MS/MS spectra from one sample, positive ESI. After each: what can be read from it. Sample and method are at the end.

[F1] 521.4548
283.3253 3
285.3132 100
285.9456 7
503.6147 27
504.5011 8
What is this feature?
The ion is C33H61O4+. A better scan would help confirm this. Eluted at 2634 s.

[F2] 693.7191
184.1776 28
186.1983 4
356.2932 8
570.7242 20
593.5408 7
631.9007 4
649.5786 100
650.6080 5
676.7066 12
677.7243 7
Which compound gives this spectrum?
Likely inorganic or metal-containing ion. Confidence 0.65. Eluted at 2972 s.

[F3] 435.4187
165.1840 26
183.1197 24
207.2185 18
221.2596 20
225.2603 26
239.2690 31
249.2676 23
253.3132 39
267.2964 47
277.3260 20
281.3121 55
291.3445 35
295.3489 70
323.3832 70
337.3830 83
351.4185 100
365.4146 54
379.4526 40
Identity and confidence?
The ion is C29H55O2+. A better scan would help confirm this. Some main peaks are unassigned, so the spectrum may be mixed. Eluted at 3208 s.

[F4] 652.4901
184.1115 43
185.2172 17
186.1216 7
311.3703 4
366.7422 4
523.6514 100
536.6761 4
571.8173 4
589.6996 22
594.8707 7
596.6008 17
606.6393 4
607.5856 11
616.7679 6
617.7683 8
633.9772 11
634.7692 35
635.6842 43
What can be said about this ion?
Tentative composition C34H71NO8P+. A better scan would help confirm this. Some main peaks are unassigned, so the spectrum may be mixed. Eluted at 2877 s.

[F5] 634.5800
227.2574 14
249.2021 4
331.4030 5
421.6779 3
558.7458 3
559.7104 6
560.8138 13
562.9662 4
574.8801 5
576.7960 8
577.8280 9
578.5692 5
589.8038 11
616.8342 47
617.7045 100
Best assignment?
Likely inorganic or metal-containing ion. Confidence 0.65. Eluted at 3274 s.

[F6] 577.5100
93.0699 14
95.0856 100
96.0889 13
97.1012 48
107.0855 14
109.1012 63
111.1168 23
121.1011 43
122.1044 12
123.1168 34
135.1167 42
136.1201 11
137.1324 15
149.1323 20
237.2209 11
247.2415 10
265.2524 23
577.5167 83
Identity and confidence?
Small ions: 149.1323 C11H17+, 137.1324 C10H17+, 135.1167 C10H15+, 123.1168 C9H15+, 121.1011 C9H13+, 111.1168 C8H15+, 109.1012 C8H13+, 107.0855 C8H11+, 97.1012 C7H13+, 95.0856 C7H11+, 93.0699 C7H9+. Candidate ion formulas, none certain: C37H70O2P+ (score 0.08, explains 89%). Eluted at 2982 s.

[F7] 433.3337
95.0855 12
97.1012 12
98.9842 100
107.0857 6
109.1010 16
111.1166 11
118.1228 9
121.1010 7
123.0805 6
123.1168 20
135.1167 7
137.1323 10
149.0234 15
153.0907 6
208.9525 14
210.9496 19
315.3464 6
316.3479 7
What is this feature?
Small ions: 137.1323 C10H17+, 135.1167 C10H15+, 123.1168 C9H15+, 121.1010 C9H13+, 118.1228 C6H16NO+, 111.1166 C8H15+, 109.1010 C8H13+, 107.0857 C8H11+, 97.1012 C7H13+, 95.0855 C7H11+. Eluted at 2575 s.

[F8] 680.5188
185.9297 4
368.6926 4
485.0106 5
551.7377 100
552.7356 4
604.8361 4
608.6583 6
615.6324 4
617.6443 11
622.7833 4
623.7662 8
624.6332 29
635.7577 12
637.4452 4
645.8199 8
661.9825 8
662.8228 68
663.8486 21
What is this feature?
Likely inorganic or metal-containing ion. Confidence 0.65. Eluted at 3139 s.

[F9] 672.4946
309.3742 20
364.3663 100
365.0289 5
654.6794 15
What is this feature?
The ion is C37H71NO7P+. A better scan would help confirm this. Some main peaks are unassigned, so the spectrum may be mixed. Eluted at 3266 s.

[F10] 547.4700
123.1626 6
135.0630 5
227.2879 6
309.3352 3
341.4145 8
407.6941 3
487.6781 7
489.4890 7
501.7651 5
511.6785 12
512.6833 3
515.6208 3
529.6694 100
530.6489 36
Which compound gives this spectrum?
The ion is C35H63O4+. A better scan would help confirm this. Eluted at 2668 s.

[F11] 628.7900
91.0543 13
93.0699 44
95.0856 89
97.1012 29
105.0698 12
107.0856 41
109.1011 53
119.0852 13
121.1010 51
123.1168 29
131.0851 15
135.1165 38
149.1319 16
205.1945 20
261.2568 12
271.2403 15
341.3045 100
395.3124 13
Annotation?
Small ions: 149.1319 C11H17+, 135.1165 C10H15+, 131.0851 C10H11+, 123.1168 C9H15+, 121.1010 C9H13+, 119.0852 C9H11+, 109.1011 C8H13+, 107.0856 C8H11+, 105.0698 C8H9+, 97.1012 C7H13+, 95.0856 C7H11+, 93.0699 C7H9+, 91.0543 C7H7+. Eluted at 3218 s.

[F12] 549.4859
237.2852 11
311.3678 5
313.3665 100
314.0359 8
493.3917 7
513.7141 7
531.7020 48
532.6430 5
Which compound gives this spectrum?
The ion is C35H65O4+. A better scan would help confirm this. Eluted at 2977 s.

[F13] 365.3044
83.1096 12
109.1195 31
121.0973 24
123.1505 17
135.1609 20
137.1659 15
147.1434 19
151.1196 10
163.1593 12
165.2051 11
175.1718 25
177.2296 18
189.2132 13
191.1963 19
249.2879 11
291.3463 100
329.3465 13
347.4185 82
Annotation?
The ion is C23H41O3+. A better scan would help confirm this. Some main peaks are unassigned, so the spectrum may be mixed. Eluted at 3011 s.

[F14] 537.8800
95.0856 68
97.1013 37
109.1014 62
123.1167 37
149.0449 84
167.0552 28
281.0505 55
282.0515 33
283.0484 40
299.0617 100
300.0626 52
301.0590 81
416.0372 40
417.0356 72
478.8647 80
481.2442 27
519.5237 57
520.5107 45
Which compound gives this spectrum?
Small ions: 123.1167 C9H15+, 109.1014 C8H13+, 97.1013 C7H13+, 95.0856 C7H11+. Eluted at 3017 s.

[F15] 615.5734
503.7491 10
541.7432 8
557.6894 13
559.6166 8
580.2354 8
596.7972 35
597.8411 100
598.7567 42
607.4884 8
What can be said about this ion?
Likely inorganic or metal-containing ion. Confidence 0.65. Eluted at 3276 s.

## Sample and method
Organism or sample type: Homo sapiens
Instrument: LTQ Orbitrap Velos
Treatment: mock infection
Time: 0 h
Method: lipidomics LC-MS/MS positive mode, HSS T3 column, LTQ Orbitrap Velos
Material: primary human airway epithelial cells
Data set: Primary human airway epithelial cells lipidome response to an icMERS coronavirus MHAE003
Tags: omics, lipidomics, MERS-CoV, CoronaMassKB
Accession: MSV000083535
